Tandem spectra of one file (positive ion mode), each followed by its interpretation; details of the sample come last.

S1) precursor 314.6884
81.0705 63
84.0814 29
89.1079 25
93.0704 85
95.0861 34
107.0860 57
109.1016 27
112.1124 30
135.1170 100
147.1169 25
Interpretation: Fragments with one fitting formula: 112.1124 C7H14N+, 109.1016 C8H13+, 107.0860 C8H11+, 95.0861 C7H11+, 93.0704 C7H9+, 89.1079 C4H13N2+, 84.0814 C5H10N+, 81.0705 C6H9+. RT = 387 s

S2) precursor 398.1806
257.1177 32 C16H17O3+
303.1231 40 C17H19O5+
317.1385 57 C18H21O5+
317.1752 31
335.1491 58 C18H23O6+
345.1331 42
345.1707 38
363.1436 100
363.1817 49
381.1545 66 C19H25O8+
Interpretation: Likely formula C19H24O8 ([M+NH4]+, ion C19H28NO8+). RT = 359 s

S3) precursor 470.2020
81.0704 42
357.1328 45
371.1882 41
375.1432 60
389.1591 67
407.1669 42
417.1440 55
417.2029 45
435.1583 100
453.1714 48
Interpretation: Likely formula C22H28O10 ([M+NH4]+, ion C22H32NO10+). RT = 367 s

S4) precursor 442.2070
301.1432 38
329.1387 47 C19H21O5+
347.1490 60 C19H23O6+
361.1644 63
375.1434 53
379.1759 40 C20H27O7+
389.1555 61
393.1552 47 C20H25O8+
407.1682 100
425.1826 49 C21H29O9+
Interpretation: The ion is C21H32NO9+. RT = 393 s

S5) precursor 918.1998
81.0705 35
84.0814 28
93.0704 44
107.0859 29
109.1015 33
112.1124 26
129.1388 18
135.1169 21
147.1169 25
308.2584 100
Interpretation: Fragments with one fitting formula: 147.1169 C11H15+, 135.1169 C10H15+, 129.1388 C7H17N2+, 112.1124 C7H14N+, 109.1015 C8H13+, 107.0859 C8H11+, 93.0704 C7H9+, 84.0814 C5H10N+, 81.0705 C6H9+. RT = 370 s

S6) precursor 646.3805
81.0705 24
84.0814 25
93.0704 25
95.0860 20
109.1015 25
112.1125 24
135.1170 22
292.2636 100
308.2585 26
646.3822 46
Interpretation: Ranked ion formulas (unconfirmed): C32H56NO12+ (score 0.50, explains 86%). Assuming C32H56NO12+: fragments: 308.2585 C19H34NO2+, 292.2636 C19H34NO+, 135.1170 C10H15+, 109.1015 C8H13+, 95.0860 C7H11+, 93.0704 C7H9+, 81.0705 C6H9+. RT = 389 s

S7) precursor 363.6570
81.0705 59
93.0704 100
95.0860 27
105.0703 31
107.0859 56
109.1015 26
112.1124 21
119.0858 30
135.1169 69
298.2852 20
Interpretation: Fragments with one fitting formula: 135.1169 C10H15+, 119.0858 C9H11+, 112.1124 C7H14N+, 109.1015 C8H13+, 107.0859 C8H11+, 105.0703 C8H9+, 95.0860 C7H11+, 93.0704 C7H9+, 81.0705 C6H9+. RT = 377 s

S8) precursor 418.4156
81.0705 83 C6H9+
84.0814 10 C5H10N+
95.0861 20 C7H11+
112.1125 18 C7H14N+
129.1388 16 C7H17N2+
137.1326 9 C10H17+
208.2061 100 C14H26N+
211.2168 20 C13H27N2+
265.2640 13 C17H33N2+
418.4154 24 C27H52N3+ precursor
Interpretation: Likely formula C27H51N3 ([M+H]+, ion C27H52N3+). RT = 370 s

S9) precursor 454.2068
81.0705 41 C6H9+
341.1387 47 C20H21O5+
359.1497 45 C20H23O6+
373.1649 62 C21H25O6+
387.1416 34
391.1759 56 C21H27O7+
401.1591 58
401.1986 45
419.1670 100
437.1822 65 C22H29O9+
Interpretation: The ion is C22H32NO9+. RT = 385 s

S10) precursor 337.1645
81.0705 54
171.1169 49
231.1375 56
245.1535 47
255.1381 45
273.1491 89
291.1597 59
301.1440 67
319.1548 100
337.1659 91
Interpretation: Losses from the precursor: H2O to 319.1548, 2 H2O to 301.1440, CH2O2 to 291.1597, CH2O2 + H2O to 273.1491. Fragments with one fitting formula: 171.1169 C13H15+, 81.0705 C6H9+. RT = 379 s

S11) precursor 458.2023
93.0704 44 C7H9+
317.1387 46 C18H21O5+
345.1332 54
363.1440 69 C19H23O7+
377.1602 71 C20H25O7+
391.1370 44
395.1707 45 C20H27O8+
405.1482 60
409.1494 44 C20H25O9+
423.1626 100
Interpretation: Likely formula C21H28O10 ([M+NH4]+, ion C21H32NO10+). RT = 364 s

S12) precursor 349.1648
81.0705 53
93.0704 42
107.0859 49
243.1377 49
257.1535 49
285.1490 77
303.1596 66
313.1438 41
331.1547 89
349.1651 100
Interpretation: Losses from the precursor: H2O to 331.1547, 2 H2O to 313.1438, CH2O2 to 303.1596, CH2O2 + H2O to 285.1490. Fragments with one fitting formula: 107.0859 C8H11+, 93.0704 C7H9+, 81.0705 C6H9+. RT = 391 s

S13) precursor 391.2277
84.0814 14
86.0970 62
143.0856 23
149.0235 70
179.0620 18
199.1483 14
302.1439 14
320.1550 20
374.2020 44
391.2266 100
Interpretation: Losses from the precursor: NH3 to 374.2020. Fragments with one fitting formula: 149.0235 C8H5O3+, 143.0856 C11H11+, 86.0970 C5H12N+, 84.0814 C5H10N+. RT = 358 s

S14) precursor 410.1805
301.1440 36 C18H21O4+
315.1232 41 C18H19O5+
329.1386 61 C19H21O5+
329.1755 46
347.1492 65 C19H23O6+
357.1707 55
375.1432 100
375.1818 92
393.1540 98
393.1934 50
Interpretation: Likely formula C20H24O8 ([M+NH4]+, ion C20H28NO8+). RT = 381 s

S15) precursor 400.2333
125.0599 13 C7H9O2+
157.1012 9 C12H13+
163.1118 22 C11H15O+
181.1223 100 C11H17O2+
283.1690 14
301.1796 7
311.1639 10
329.1743 13
347.1850 10
365.1587 9
Interpretation: Likely formula C20H30O7 ([M+NH4]+, ion C20H34NO7+). A better scan would help confirm this. RT = 388 s

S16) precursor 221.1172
81.0705 12 C6H9+
83.0497 13 C5H7O+
85.0290 36 C4H5O2+
111.1172 18
137.0961 25 C9H13O+
161.0961 100 C11H13O+
163.0754 15 C10H11O2+
165.0547 54 C9H9O3+
203.1066 47 C13H15O2+
221.1158 19 C13H17O3+ precursor
Interpretation: Likely formula C13H16O3 ([M+H]+, ion C13H17O3+). RT = 391 s

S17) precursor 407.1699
81.0705 38 C6H9+
93.0705 31 C7H9+
283.1333 33 C18H19O3+
315.1599 31 C19H23O4+
325.1437 31 C20H21O4+
343.1541 44 C20H23O5+
361.1653 36 C20H25O6+
371.1454 32
389.1570 53
407.1693 100 C21H27O8+ precursor
Interpretation: Likely formula C21H26O8 ([M+H]+, ion C21H27O8+). RT = 369 s

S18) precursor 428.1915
315.1230 36 C18H19O5+
333.1337 50 C18H21O6+
347.1490 60 C19H23O6+
365.1601 47 C19H25O7+
375.1433 48
375.1816 35
379.1377 35
393.1542 100
393.1935 42
411.1613 47
Interpretation: Likely formula C20H26O9 ([M+NH4]+, ion C20H30NO9+). RT = 367 s

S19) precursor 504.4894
81.0706 62 C6H9+
84.0814 11 C5H10N+
95.0860 24 C7H11+
112.1125 18 C7H14N+
129.1388 19 C7H17N2+
137.1326 23 C10H17+
211.2170 18 C13H27N2+
265.2639 15 C17H33N2+
294.2792 100 C19H36NO+
504.4889 53 C32H62N3O+ precursor
Interpretation: Best ion formula, uncertain: C32H62N3O+. Another ion of the same compound would help confirm this. RT = 382 s

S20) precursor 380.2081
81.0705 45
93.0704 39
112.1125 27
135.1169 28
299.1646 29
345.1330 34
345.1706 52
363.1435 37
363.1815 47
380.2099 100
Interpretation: Fragments with one fitting formula: 135.1169 C10H15+, 112.1125 C7H14N+, 93.0704 C7H9+, 81.0705 C6H9+. RT = 378 s

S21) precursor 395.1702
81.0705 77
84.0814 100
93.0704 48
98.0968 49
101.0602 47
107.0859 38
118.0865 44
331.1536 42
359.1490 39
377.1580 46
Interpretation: Fragments with one fitting formula: 118.0865 C5H12NO2+, 107.0859 C8H11+, 101.0602 C5H9O2+, 98.0968 C6H12N+, 93.0704 C7H9+, 84.0814 C5H10N+, 81.0705 C6H9+. RT = 365 s

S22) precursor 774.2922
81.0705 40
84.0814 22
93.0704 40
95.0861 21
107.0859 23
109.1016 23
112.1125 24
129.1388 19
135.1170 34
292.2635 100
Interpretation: Fragments with one fitting formula: 135.1170 C10H15+, 129.1388 C7H17N2+, 112.1125 C7H14N+, 109.1016 C8H13+, 107.0859 C8H11+, 95.0861 C7H11+, 93.0704 C7H9+, 84.0814 C5H10N+, 81.0705 C6H9+. RT = 393 s

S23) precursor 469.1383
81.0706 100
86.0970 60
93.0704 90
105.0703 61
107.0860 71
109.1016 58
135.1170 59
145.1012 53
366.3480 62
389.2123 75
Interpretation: Fragments with one fitting formula: 145.1012 C11H13+, 135.1170 C10H15+, 109.1016 C8H13+, 107.0860 C8H11+, 105.0703 C8H9+, 93.0704 C7H9+, 86.0970 C5H12N+, 81.0706 C6H9+. RT = 384 s

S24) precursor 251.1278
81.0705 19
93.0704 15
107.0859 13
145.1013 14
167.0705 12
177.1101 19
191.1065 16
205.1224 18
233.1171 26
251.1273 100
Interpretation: Losses from the precursor: H2O to 233.1171, CH2O2 to 205.1224, C2H4O2 to 191.1065. Fragments with one fitting formula: 145.1013 C11H13+, 107.0859 C8H11+, 93.0704 C7H9+, 81.0705 C6H9+. RT = 371 s

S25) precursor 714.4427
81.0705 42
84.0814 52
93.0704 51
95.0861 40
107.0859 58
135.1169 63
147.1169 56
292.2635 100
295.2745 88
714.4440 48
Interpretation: Fragments with one fitting formula: 147.1169 C11H15+, 135.1169 C10H15+, 107.0859 C8H11+, 95.0861 C7H11+, 93.0704 C7H9+, 84.0814 C5H10N+, 81.0705 C6H9+. RT = 385 s

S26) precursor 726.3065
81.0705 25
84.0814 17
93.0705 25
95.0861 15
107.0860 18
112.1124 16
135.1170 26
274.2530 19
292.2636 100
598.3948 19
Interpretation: Fragments with one fitting formula: 135.1170 C10H15+, 112.1124 C7H14N+, 107.0860 C8H11+, 95.0861 C7H11+, 93.0705 C7H9+, 84.0814 C5H10N+, 81.0705 C6H9+. RT = 378 s

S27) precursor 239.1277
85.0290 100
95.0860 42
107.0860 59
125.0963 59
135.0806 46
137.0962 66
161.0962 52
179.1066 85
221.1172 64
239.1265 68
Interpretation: Losses from the precursor: H2O to 221.1172, C2H4O2 to 179.1066, C5H8O4 to 107.0860. Fragments with one fitting formula: 161.0962 C11H13O+, 137.0962 C9H13O+, 135.0806 C9H11O+, 125.0963 C8H13O+, 107.0860 C8H11+, 95.0860 C7H11+, 85.0290 C4H5O2+. RT = 360 s

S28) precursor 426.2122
75.0924 28
81.0705 56 C6H9+
93.0704 100 C7H9+
107.0859 37 C8H11+
112.1125 44
135.1169 52 C10H15+
227.2117 36
298.2852 29
355.1205 29
391.1759 46 C21H27O7+
Interpretation: Best ion formula, uncertain: C21H32NO8+. RT = 391 s

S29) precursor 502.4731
81.0705 58 C6H9+
84.0814 23 C5H10N+
93.0704 31 C7H9+
95.0861 31 C7H11+
109.1016 25 C8H13+
112.1125 30 C7H14N+
129.1389 31 C7H17N2+
211.2171 33 C13H27N2+
292.2636 100 C19H34NO+
502.4731 56 C32H60N3O+ precursor
Interpretation: Best ion formula, uncertain: C32H60N3O+. RT = 394 s

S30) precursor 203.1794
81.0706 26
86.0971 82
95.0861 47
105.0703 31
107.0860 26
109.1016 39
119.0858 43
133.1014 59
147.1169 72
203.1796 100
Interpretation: Losses from the precursor: C4H8 to 147.1169. Fragments with one fitting formula: 147.1169 C11H15+, 119.0858 C9H11+, 109.1016 C8H13+, 107.0860 C8H11+, 105.0703 C8H9+, 95.0861 C7H11+, 81.0706 C6H9+. RT = 386 s

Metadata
Source given for the study: environmental samples
Mass spectrometer: Q Exactive
Preparation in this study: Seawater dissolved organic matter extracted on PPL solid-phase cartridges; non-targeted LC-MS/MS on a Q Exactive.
Extract: PPL solid-phase extraction
Setting: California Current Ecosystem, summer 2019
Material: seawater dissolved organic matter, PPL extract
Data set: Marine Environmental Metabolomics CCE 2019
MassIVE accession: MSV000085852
